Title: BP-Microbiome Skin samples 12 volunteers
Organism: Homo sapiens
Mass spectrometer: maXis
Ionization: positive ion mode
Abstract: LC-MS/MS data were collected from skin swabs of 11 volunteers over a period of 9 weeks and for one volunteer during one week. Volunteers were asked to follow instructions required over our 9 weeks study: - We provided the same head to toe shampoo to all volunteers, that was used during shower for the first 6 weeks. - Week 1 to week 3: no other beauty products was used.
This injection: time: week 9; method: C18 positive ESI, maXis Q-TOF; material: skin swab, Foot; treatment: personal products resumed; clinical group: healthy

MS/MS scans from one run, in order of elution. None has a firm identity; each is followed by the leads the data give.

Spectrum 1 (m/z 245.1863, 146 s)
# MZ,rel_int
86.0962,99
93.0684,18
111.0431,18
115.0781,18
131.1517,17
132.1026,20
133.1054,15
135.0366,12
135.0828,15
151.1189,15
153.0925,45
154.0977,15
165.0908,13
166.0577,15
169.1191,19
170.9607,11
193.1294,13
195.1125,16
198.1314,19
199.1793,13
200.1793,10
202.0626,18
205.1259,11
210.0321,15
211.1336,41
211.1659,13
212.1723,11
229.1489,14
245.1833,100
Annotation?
Best ion formula, uncertain: C12H25N2O3+.

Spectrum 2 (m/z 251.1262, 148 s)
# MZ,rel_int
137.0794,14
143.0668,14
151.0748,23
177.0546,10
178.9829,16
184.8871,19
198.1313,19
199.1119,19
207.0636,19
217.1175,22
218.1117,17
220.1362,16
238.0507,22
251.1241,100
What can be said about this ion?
Best ion formula, uncertain: C12H20NaO4+. This scan alone may not settle the call.

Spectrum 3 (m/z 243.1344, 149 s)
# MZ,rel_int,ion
84.0459,11,
86.0957,15,C5H12N+ loss of C6H7NO4
114.0694,4,
132.1018,46,C6H14NO2+ loss of C5H5NO2
133.1066,7,
141.0687,7,
144.1030,5,C7H14NO2+ loss of C4H5NO2
163.1125,4,
175.8873,4,
180.0509,4,
197.1284,90,C10H17N2O2+ loss of CH2O2
198.1318,11,
209.1111,6,
225.1237,21,C11H17N2O3+ loss of H2O
243.1349,100,C11H19N2O4+ precursor
What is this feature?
Tentatively Pyroglutamylleucine, CC(C)CC(NC(=O)C1CCC(=O)N1)C(=O)O or a related isomer (C11H18N2O4, [M+H]+). (p = 0.51).
Ranked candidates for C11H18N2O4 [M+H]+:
- Pyroglutamylleucine, CC(C)CC(NC(=O)C1CCC(=O)N1)C(=O)O: 43%
- PyroglutamylIsoleucine, CCC(C)C(NC(=O)C1CCC(=O)N1)C(=O)O: 9%
- none of these: 48%

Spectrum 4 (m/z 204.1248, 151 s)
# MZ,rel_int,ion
123.0786,14,
129.1062,15,
141.1008,22,
151.0724,12,
161.9640,9,
169.0867,27,C9H13O3+ loss of H2O + NH3
169.1150,11,
187.0233,18,
187.0959,100,C9H15O4+ loss of NH3
188.1017,15,
204.1244,25,C9H18NO4+ precursor
Identity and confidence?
C9H18NO4+; most likely C9H14O4 as [M+NH4]+. No structure assigned. This scan alone may not settle the call. (p = 0.89).
Ranked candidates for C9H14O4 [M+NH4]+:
- 5-(2-Methylpropyl)tetrahydro-2-oxo-3-furancarboxylic acid, CC(C)CC1CC(C(=O)O)C(=O)O1: 11%
- 5-Butyltetrahydro-2-oxo-3-furancarboxylic acid, CCCCC1CC(C(=O)O)C(=O)O1: 4%
- 3-(Carboxymethyl)-2,2-dimethylcyclobutanecarboxylic acid, CC1(C)C(CC(=O)O)CC1C(=O)O: 3%
- 4-butyl-5-oxooxolane-2-carboxylic acid, CCCCC1CC(C(=O)O)OC1=O: 3%
- none of these: 79%

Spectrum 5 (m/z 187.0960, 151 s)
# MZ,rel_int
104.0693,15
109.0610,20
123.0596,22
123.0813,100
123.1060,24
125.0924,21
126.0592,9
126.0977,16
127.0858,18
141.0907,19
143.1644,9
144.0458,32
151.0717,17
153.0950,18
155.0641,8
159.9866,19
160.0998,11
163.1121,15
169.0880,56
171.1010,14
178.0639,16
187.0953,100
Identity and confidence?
Best ion formula, uncertain: C9H15O4+.

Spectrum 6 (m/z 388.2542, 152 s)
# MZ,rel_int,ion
89.0593,17,C4H9O2+ from *CCOCCO
95.0864,7,C7H11+
113.0637,14,
116.0889,8,
131.0902,10,
133.0849,21,C6H13O3+ from *CCOCCOCCO
135.0804,8,C9H11O+
135.1151,8,
137.1329,7,C10H17+
147.0769,8,
149.0245,7,C8H5O3+
160.0042,7,
161.0949,8,C11H13O+
163.1121,23,C11H15O+
167.0403,7,
177.1110,18,C8H17O4+ from *CCOCCOCCOCCO
178.1222,7,C11H16NO+
181.0526,8,
189.1304,7,
207.1379,50,C13H19O2+ loss of C3H19NO7
219.0845,8,
223.1550,7,C10H23O5+ from *CCOCCOCCOCCOCCO
225.1522,12,
241.0879,9,
247.1285,11,
269.1522,8,
282.2321,11,
285.0813,8,
309.1830,8,
355.1242,7,
371.2282,100,C16H35O9+ loss of NH3
372.0248,8,
372.2337,27,
373.2354,9,
384.2048,8,
388.2598,42,
Identity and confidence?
Likely Octaethylene glycol, OCCOCCOCCOCCOCCOCCOCCOCCO (C16H34O9, [M+NH4]+). This scan alone may not settle the call. (p = 0.78).
Ranked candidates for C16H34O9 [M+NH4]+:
- Octaethylene glycol, OCCOCCOCCOCCOCCOCCOCCOCCO: 78%
- none of these: 22%

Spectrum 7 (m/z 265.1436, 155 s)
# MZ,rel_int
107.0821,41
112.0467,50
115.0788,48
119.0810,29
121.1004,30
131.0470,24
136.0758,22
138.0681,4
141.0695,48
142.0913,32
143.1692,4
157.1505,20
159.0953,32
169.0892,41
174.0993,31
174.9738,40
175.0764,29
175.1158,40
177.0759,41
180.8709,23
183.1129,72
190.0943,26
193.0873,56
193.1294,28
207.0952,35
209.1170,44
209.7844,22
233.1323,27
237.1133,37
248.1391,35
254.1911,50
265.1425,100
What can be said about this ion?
Best ion formula, uncertain: C15H21O4+. Much of the strong signal is not assigned to this ion.

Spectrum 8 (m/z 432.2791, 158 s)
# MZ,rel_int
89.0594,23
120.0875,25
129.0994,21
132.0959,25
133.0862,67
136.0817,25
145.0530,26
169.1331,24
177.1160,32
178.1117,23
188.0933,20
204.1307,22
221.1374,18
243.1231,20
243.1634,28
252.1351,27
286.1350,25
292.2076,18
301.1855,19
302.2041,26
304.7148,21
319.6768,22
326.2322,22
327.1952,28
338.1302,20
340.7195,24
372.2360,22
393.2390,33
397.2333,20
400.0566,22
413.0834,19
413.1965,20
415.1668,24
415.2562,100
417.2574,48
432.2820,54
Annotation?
Ion formula C18H42NO10+; adduct and structure open. This scan alone may not settle the call.
